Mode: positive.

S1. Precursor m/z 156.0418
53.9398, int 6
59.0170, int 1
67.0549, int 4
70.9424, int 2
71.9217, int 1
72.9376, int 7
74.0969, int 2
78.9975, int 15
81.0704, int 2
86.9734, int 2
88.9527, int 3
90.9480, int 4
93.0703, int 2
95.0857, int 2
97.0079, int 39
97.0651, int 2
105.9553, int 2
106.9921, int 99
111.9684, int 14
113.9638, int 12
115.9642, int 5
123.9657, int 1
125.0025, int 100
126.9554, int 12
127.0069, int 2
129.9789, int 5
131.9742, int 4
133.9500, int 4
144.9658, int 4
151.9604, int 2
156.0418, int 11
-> Ion formula probably C8H7NNaO+. This ion alone may not settle the call. Some main peaks are unassigned, so the spectrum may be mixed. RT = 95 s

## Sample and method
Mass spectrometer: Q Exactive
Study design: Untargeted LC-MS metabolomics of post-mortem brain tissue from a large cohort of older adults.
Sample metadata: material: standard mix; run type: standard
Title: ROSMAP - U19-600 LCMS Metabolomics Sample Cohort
